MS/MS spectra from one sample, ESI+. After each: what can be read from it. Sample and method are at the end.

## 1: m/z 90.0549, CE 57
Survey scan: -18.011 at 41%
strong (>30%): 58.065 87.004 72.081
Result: Composition C3H8NO2+; not identified further. RT = 5.1 min

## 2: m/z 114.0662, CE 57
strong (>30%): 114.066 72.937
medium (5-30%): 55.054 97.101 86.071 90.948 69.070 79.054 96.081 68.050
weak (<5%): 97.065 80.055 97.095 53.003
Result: C4H8N3O+; most likely C4H7N3O as [M+H]+. No structure assigned. The spectrum may be mixed. RT = 5.1 min

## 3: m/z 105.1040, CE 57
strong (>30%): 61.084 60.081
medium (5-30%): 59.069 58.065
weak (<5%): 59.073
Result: Fragments with one fitting formula: 60.081 C3H10N+, 58.065 C3H8N+. The spectrum may be mixed. RT = 5.1 min

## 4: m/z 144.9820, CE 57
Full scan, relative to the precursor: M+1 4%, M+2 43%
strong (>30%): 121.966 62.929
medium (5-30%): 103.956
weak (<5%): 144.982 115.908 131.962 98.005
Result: Likely inorganic or metal-containing ion. RT = 5.0 min

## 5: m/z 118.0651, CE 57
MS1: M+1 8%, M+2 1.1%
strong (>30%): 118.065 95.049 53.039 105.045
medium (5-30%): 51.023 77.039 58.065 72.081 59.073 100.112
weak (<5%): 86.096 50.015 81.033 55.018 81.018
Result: Composition C8H8N+; not identified further. RT = 5.0 min

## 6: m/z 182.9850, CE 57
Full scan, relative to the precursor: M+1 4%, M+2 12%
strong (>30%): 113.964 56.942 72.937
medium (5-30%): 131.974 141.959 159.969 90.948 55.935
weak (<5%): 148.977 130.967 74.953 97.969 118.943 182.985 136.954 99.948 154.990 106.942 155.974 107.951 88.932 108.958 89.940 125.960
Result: Likely inorganic or metal-containing ion. RT = 5.1 min

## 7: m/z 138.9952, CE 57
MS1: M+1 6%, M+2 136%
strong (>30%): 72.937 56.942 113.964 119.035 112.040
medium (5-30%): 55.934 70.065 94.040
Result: Likely inorganic or metal-containing ion. RT = 5.0 min

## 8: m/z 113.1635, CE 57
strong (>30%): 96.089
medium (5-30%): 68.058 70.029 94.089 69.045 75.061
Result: Not annotated. RT = 5.1 min

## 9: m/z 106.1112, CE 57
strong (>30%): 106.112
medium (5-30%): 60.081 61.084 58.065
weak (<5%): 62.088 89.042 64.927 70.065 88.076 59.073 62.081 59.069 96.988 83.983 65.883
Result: Fragments with one fitting formula: 60.081 C3H10N+. RT = 5.1 min

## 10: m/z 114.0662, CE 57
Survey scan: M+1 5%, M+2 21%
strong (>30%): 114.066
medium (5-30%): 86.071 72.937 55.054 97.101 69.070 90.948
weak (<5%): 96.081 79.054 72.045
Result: C4H8N3O+; most likely C4H7N3O as [M+H]+. No structure assigned. RT = 5.0 min

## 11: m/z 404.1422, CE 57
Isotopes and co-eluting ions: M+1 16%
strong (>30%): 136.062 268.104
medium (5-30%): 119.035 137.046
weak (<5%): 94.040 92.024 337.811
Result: Formula candidates: C15H18N9O5+ 0.71. The first would be C15H17N9O5 as [M+H]+. Assuming C15H18N9O5+: peaks explained: 268.104 C10H14N5O4+, 137.046 C5H5N4O+, 136.062 C5H6N5+, 119.035 C5H3N4+. RT = 5.0 min

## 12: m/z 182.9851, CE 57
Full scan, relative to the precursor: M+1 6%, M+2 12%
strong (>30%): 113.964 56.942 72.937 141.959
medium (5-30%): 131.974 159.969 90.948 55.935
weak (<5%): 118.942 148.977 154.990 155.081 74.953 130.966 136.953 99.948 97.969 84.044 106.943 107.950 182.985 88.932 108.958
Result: Likely inorganic or metal-containing ion. RT = 5.0 min

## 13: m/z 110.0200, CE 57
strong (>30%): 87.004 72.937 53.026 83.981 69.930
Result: Probably not a sample metabolite as such: magnesium adduct ion, MgC2H4N3O+. This scan alone may not settle the call. RT = 5.1 min

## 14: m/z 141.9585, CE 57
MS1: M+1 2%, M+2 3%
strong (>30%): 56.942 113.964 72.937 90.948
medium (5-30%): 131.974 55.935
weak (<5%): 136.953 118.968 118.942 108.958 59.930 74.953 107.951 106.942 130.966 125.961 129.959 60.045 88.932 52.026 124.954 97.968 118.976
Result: Likely inorganic or metal-containing ion. RT = 5.0 min

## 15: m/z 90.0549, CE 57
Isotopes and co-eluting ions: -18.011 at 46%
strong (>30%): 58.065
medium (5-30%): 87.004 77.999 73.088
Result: Composition C3H8NO2+; not identified further. RT = 5.0 min

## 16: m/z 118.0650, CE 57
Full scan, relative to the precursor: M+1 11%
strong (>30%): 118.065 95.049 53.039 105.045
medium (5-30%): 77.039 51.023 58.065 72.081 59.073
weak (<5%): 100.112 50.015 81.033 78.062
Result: Composition C8H8N+; not identified further. RT = 5.1 min

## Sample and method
Organism: Homo sapiens
Acquired on: Thermo Q Exactive HF hybrid Orbitrap
Time: 4 days
Treatment: mock infection (DMEM only)
Material: A549 cells
Strain: A549
This injection: genotype: Human
Title: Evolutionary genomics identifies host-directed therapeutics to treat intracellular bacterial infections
